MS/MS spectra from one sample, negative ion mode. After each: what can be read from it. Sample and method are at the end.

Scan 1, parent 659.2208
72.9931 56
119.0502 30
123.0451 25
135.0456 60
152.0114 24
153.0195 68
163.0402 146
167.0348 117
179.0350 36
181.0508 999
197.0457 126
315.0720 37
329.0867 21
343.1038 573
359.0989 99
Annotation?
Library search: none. Tentative formulas, best first: C29H39O17- (score 0.65, explains 100%). Assuming C29H39O17-: assigned ions: 359.0989 C15H19O10-, 343.1038 C15H19O9-, 197.0457 C9H9O5-, 181.0508 C9H9O4-, 167.0348 C8H7O4-, 163.0402 C9H7O3-, 153.0195 C7H5O4-, 135.0456 C8H7O2-, 72.9931 C2HO3-. CE 27.5.

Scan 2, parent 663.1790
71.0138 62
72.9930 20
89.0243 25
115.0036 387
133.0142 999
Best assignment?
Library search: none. Tentative formulas, best first: C27H35O19- (score 0.76, explains 100%); C38H32O9P- (score 0.15, explains 100%). If right, neutral C27H36O19, [M-H]-. Assuming C27H35O19-: fragment formulas: 133.0142 C4H5O5-, 115.0036 C4H3O4-, 71.0138 C3H3O2-. CE 27.5.

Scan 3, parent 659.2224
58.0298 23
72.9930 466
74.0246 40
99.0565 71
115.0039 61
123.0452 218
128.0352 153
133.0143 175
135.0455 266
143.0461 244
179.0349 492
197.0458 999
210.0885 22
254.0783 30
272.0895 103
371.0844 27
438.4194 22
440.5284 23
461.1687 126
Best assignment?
Best ion formula, uncertain: C29H39O17-. Estimated probability 0.51. CE 27.5.
Peak formulas, by exact mass: 461.1687 = C20H29O12-; 272.0895 = C12H16O7-•; 197.0458 = C9H9O5-; 179.0349 = C9H7O4-; 135.0455 = C8H7O2-; 133.0143 = C4H5O5-; 123.0452 = C7H7O2-; 115.0039 = C4H3O4-; 72.9930 = C2HO3-

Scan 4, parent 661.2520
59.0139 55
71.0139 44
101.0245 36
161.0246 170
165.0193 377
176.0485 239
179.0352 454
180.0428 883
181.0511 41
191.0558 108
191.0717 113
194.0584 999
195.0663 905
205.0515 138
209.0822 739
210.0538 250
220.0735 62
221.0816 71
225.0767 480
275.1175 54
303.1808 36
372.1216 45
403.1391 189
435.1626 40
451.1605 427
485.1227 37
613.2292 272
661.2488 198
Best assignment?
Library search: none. Tentative formulas, best first: C33H41O14- (score 0.31, explains 98%). By mass alone: 59.0139 C2H3O2-. CE 27.5.

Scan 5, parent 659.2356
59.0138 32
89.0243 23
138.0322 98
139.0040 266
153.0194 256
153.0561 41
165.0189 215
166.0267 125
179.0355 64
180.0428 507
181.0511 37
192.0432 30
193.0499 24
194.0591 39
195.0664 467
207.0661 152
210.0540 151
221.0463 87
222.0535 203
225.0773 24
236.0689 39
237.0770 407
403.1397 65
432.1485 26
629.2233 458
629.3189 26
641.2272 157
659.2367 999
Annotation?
Best ion formula, uncertain: C33H39O14-. Estimated probability 0.60. CE 27.5.
Peak formulas, by exact mass: 659.2367 = C33H39O14- (precursor); 641.2272 = C33H37O13- loss of H2O; 629.2233 = C32H37O13- loss of CH2O; 403.1397 = C21H23O8-; 237.0770 = C12H13O5-; 225.0773 = C11H13O5-; 222.0535 = C11H10O5-•; 221.0463 = C11H9O5-; 210.0540 = C10H10O5-•; 207.0661 = C11H11O4-; 195.0664 = C10H11O4-; 193.0499 = C10H9O4-; 181.0511 = C9H9O4-; 180.0428 = C9H8O4-•; 179.0355 = C9H7O4-; 166.0267 = C8H6O4-•; 165.0189 = C8H5O4-; 153.0561 = C8H9O3-; 153.0194 = C7H5O4-; 138.0322 = C7H6O3-•; 89.0243 = C3H5O3-; 59.0138 = C2H3O2-

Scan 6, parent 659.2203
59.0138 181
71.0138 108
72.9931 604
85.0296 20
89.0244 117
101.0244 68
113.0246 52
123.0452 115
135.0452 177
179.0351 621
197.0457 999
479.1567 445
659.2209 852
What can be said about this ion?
Best ion formula, uncertain: C29H39O17-. Estimated probability 0.51. CE 27.5.
Peak formulas, by exact mass: 659.2209 = C29H39O17- (precursor); 479.1567 = C23H27O11-; 197.0457 = C9H9O5-; 179.0351 = C9H7O4-; 135.0452 = C8H7O2-; 123.0452 = C7H7O2-; 113.0246 = C5H5O3-; 101.0244 = C4H5O3-; 89.0244 = C3H5O3-; 72.9931 = C2HO3-; 71.0138 = C3H3O2-; 59.0138 = C2H3O2-

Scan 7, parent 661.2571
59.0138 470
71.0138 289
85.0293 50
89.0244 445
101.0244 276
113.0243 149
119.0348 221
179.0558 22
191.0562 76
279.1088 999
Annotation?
Likely formula C26H46O19 ([M-H]-, ion C26H45O19-). Estimated probability 0.72. CE 27.5.
Peak formulas, by exact mass: 279.1088 = C11H19O8-; 191.0562 = C7H11O6-; 119.0348 = C4H7O4-; 113.0243 = C5H5O3-; 101.0244 = C4H5O3-; 89.0244 = C3H5O3-; 85.0293 = C4H5O2-; 71.0138 = C3H3O2-; 59.0138 = C2H3O2-
Ranked candidates for C26H46O19 [M-H]-: CCCOC1OC(COC2OC(C)C(O)C(O)C2O)C(O)C(O)C1OC1OC(CO)C(O)C(O)C1OC1OC(CO)C(O)C1O (0.26); COC1OC(CO)C(OC2OC(CO)C(O)C(OC3OC(CO)C(O)C(O)C3O)C2OC2OC(C)C(O)C(O)C2O)C(O)C1C (0.03); COC1C(O)C(CO)OC(OC2C(O)C(CO)OC(OC3CC(COC4OC(CO)C(O)C(O)C4O)OC(C)C3O)C2O)C1O (0.03); something else (0.68)

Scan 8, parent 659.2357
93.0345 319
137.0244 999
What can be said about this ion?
Best ion formula, uncertain: C33H39O14-. Estimated probability 0.83. CE 27.5.
Peak formulas, by exact mass: 137.0244 = C7H5O3-; 93.0345 = C6H5O-

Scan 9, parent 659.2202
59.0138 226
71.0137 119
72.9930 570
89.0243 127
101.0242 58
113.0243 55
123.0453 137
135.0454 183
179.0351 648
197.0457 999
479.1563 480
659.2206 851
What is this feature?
Best ion formula, uncertain: C29H39O17-. Estimated probability 0.51. CE 27.5.
Peak formulas, by exact mass: 659.2206 = C29H39O17- (precursor); 479.1563 = C23H27O11-; 197.0457 = C9H9O5-; 179.0351 = C9H7O4-; 135.0454 = C8H7O2-; 123.0453 = C7H7O2-; 113.0243 = C5H5O3-; 101.0242 = C4H5O3-; 89.0243 = C3H5O3-; 72.9930 = C2HO3-; 71.0137 = C3H3O2-; 59.0138 = C2H3O2-

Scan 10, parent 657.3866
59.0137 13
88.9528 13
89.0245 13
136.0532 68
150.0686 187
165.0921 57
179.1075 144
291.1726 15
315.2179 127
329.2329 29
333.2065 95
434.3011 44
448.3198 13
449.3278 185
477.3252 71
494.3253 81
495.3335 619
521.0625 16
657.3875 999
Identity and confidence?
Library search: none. No confident formula. Losses from the precursor: C6H10O5 to 495.3335, C6H12O6 to 477.3252. CE 27.5.

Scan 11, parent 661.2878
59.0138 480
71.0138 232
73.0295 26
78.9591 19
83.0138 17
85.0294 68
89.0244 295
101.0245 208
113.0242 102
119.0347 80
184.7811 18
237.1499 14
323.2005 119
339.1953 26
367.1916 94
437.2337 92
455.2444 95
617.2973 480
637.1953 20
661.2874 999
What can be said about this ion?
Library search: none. Tentative formulas, best first: C34H45O13- (score 0.53, explains 90%). If right, neutral C34H46O13, [M-H]-. Assuming C34H45O13-: fragment formulas: 617.2973 C33H45O11-, 455.2444 C27H35O6-, 437.2337 C27H33O5-, 367.1916 C23H27O4-, 323.2005 C22H27O2-, 119.0347 C4H7O4-, 113.0242 C5H5O3-, 101.0245 C4H5O3-, 89.0244 C3H5O3-, 85.0294 C4H5O2-, 73.0295 C3H5O2-, 71.0138 C3H3O2-, 59.0138 C2H3O2-. Losses from the precursor: CO2 to 617.2973. CE 27.5.

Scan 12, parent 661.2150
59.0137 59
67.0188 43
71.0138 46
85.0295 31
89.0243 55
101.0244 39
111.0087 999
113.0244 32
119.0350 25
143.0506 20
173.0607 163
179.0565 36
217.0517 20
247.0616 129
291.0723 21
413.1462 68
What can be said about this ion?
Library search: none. Tentative formulas, best first: C32H37O15- (score 0.74, explains 100%). If right, neutral C32H38O15, [M-H]-. Assuming C32H37O15-: main product ions: 413.1462 C19H25O10-, 247.0616 C13H11O5-, 173.0607 C11H9O2-, 111.0087 C5H3O3-, 89.0243 C3H5O3-, 71.0138 C3H3O2-, 67.0188 C4H3O-, 59.0137 C2H3O2-. CE 27.5.

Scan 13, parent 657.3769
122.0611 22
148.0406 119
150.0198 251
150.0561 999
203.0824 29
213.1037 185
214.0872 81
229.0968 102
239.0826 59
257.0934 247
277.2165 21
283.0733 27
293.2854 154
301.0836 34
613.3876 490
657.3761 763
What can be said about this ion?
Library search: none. Tentative formulas, best first: C36H53N2O9- (score 0.13, explains 93%). Losses from the precursor: CO2 to 613.3876. CE 27.5.

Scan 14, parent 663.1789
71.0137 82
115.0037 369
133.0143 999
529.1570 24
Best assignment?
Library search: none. Tentative formulas, best first: C27H35O19- (score 0.69, explains 100%); C38H32O9P- (score 0.14, explains 100%). If right, neutral C27H36O19, [M-H]-. Assuming C27H35O19-: fragments: 133.0143 C4H5O5-, 115.0037 C4H3O4-, 71.0137 C3H3O2-. CE 27.5.

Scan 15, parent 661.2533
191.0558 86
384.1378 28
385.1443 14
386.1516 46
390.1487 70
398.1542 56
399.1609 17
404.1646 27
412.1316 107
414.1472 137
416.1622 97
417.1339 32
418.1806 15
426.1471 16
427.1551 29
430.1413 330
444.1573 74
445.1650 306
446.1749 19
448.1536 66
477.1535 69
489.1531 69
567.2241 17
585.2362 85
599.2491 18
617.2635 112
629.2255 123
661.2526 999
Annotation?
Likely formula C34H38N4O10 ([M-H]-, ion C34H37N4O10-). Estimated probability 0.78. CE 27.5.
Peak formulas, by exact mass: 661.2526 = C34H37N4O10- (precursor); 629.2255 = C33H33N4O9- loss of CH4O; 617.2635 = C33H37N4O8- loss of CO2; 585.2362 = C32H33N4O7- loss of C2H4O3; 489.1531 = C23H25N2O10-; 477.1535 = C22H25N2O10-; 445.1650 = C27H25O6-; 444.1573 = C25H22N3O5-; 430.1413 = C24H20N3O5-; 427.1551 = C27H23O5-; 426.1471 = C25H20N3O4-; 418.1806 = C29H24NO2-; 417.1339 = C25H21O6-; 416.1622 = C24H22N3O4-; 414.1472 = C24H20N3O4-; 412.1316 = C24H18N3O4-; 399.1609 = C26H23O4-; 398.1542 = C26H22O4-•; 386.1516 = C23H20N3O3-; 385.1443 = C25H21O4-; 191.0558 = C7H11O6-
Ranked candidates for C34H38N4O10 [M-H]-: COC(=O)C1C(=O)c2c([nH]c(Cc3[nH]c(C=O)c(C)c3CCO)c2C)C1=C1N=C(C=C2C=C(C(O)CO)C(=O)N2)C(C)C1CCC(=O)O (in silico) (0.17); something else (0.83)

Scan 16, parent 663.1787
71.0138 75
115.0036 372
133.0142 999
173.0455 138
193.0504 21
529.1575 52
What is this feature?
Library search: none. Tentative formulas, best first: C27H35O19- (score 0.79, explains 100%); C38H32O9P- (score 0.13, explains 100%). If right, neutral C27H36O19, [M-H]-. Assuming C27H35O19-: main product ions: 529.1575 C23H29O14-, 173.0455 C7H9O5-, 133.0142 C4H5O5-, 115.0036 C4H3O4-, 71.0138 C3H3O2-. CE 27.5.

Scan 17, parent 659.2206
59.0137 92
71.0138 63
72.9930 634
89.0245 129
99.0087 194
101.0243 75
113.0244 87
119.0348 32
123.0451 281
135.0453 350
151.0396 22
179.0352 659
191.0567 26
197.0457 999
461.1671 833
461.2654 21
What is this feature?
Best ion formula, uncertain: C29H39O17-. Estimated probability 0.51. CE 27.5.
Peak formulas, by exact mass: 461.1671 = C20H29O12-; 197.0457 = C9H9O5-; 179.0352 = C9H7O4-; 135.0453 = C8H7O2-; 123.0451 = C7H7O2-; 113.0244 = C5H5O3-; 101.0243 = C4H5O3-; 99.0087 = C4H3O3-; 89.0245 = C3H5O3-; 72.9930 = C2HO3-; 71.0138 = C3H3O2-; 59.0137 = C2H3O2-

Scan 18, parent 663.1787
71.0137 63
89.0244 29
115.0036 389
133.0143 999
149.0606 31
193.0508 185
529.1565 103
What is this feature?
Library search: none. Tentative formulas, best first: C27H35O19- (score 0.79, explains 100%); C38H32O9P- (score 0.14, explains 100%). If right, neutral C27H36O19, [M-H]-. Assuming C27H35O19-: peaks explained: 529.1565 C23H29O14-, 193.0508 C10H9O4-, 133.0143 C4H5O5-, 115.0036 C4H3O4-, 71.0137 C3H3O2-. CE 27.5.

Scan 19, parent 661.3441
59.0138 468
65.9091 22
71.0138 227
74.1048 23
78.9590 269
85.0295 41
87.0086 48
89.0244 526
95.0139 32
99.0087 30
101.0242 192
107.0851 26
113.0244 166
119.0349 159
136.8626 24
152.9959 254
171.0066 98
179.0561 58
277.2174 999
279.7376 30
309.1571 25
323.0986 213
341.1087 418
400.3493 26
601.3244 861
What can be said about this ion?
Likely formula C30H50O12 ([M+CH3COO]-, ion C32H53O14-). Estimated probability 0.87. CE 27.5.
Peak formulas, by exact mass: 601.3244 = C30H49O12- loss of C2H4O2; 341.1087 = C12H21O11-; 323.0986 = C12H19O10-; 277.2174 = C18H29O2-; 179.0561 = C6H11O6-; 119.0349 = C4H7O4-; 113.0244 = C5H5O3-; 101.0242 = C4H5O3-; 89.0244 = C3H5O3-; 87.0086 = C3H3O3-; 85.0295 = C4H5O2-; 71.0138 = C3H3O2-; 59.0138 = C2H3O2-
Ranked candidates for C30H50O12 [M+CH3COO]-: CCC=CCC=CCC=CCCCCCCCC(=O)OCC1OC(OC2(CO)OC(CO)C(O)C2O)C(O)C(O)C1O (0.20); CCC=CCC=CCC=CCCCCCCCC(=O)OCC1OC(OC2OC(CO)C(O)C(O)C2O)C(O)C(O)C1O (in silico) (0.04); CCC=CCC=CCC=CCCCCCCCC(=O)OCC1(OC2OC(CO)C(O)C(O)C2O)OC(CO)C(O)C1O (0.03); something else (0.73)

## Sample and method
Species named by the depositors: Coptis chinensis
Mass spectrometer: Q Exactive
Study: Reference metabolome of Coptis chinensis, several tissues, redundant spectra removed
